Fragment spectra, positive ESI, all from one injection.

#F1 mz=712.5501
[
1. [121.1001]=5
2. [133.1024]=5
3. [135.1181]=9
4. [147.1152]=7
5. [159.1191]=4
6. [161.1325]=9 C12H17+
7. [163.1121]=5 C11H15O+
8. [163.1487]=8 C12H19+
9. [175.1470]=8 C13H19+
10. [177.1251]=5
11. [185.1287]=4
12. [187.1481]=7 C14H19+
13. [189.1261]=5 C13H17O+
14. [190.1650]=6
15. [199.1476]=5 C15H19+
16. [201.1642]=5 C15H21+
17. [211.1470]=5 C16H19+
18. [215.1469]=4
19. [215.1776]=6
20. [239.1778]=6 C18H23+
21. [252.1541]=6
22. [257.2243]=5
23. [264.1617]=5
24. [297.2554]=5
25. [321.2590]=8 C24H33+
26. [339.2664]=16 C24H35O+
27. [340.2674]=4
28. [393.3011]=10 C24H41O4+
29. [414.2997]=100 C26H40NO3+
30. [415.3058]=46
31. [416.3067]=8
32. [428.2784]=6 C26H38NO4+
33. [429.2816]=8
34. [694.5400]=10 C44H72NO5+ (loss of H2O)
35. [695.5596]=7
36. [712.5472]=10 C44H74NO6+ (precursor)
]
Ion C44H74NO6+, likely [M+H]+ of C44H73NO6; structure open. Likely class: Steroids and steroid derivatives. Estimated probability 0.71. Observed at 11.1 min.
Ranked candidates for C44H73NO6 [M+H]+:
- CCCCCC=CCC=CCCCCCCCC(=O)OC1CCC2(C)C(CCC3C2CC(O)C2(C)C(C(C)CCC(=O)NCC(=O)O)CCC32)C1: 0.40
- not listed: 0.60

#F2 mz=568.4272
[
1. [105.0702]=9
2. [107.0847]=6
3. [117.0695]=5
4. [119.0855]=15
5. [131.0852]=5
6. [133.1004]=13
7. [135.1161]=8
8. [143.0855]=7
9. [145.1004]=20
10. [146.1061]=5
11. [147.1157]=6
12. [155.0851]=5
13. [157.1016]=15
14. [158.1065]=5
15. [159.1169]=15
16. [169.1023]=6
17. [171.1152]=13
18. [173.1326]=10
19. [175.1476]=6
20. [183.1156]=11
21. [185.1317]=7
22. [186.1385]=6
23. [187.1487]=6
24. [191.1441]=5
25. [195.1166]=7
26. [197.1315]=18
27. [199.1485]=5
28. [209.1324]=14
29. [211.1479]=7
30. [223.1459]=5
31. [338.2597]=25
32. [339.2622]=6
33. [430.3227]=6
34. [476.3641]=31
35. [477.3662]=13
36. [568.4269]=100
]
Low-mass fragments fit 173.1326 C13H17+, 159.1169 C12H15+, 157.1016 C12H13+, 155.0851 C12H11+, 145.1004 C11H13+, 143.0855 C11H11+, 135.1161 C10H15+, 133.1004 C10H13+, 131.0852 C10H11+, 119.0855 C9H11+, 117.0695 C9H9+, 107.0847 C8H11+, 105.0702 C8H9+. Observed at 11.1 min.

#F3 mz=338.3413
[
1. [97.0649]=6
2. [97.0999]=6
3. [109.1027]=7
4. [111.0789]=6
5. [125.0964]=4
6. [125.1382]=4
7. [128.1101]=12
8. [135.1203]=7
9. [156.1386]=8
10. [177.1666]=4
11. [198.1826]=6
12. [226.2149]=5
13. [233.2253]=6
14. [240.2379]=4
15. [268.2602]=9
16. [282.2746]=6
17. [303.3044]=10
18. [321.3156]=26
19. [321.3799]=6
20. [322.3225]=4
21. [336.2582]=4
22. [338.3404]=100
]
Likely the lipid FA 22:1 amide (C22H43NO, [M+H]+). Observed at 11.1 min.

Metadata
Sample origin: Homo sapiens
MS platform: maXis
Study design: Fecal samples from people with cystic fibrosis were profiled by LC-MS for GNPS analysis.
Clinical group: cystic fibrosis
Material: feces
Data set: CF Fecal study
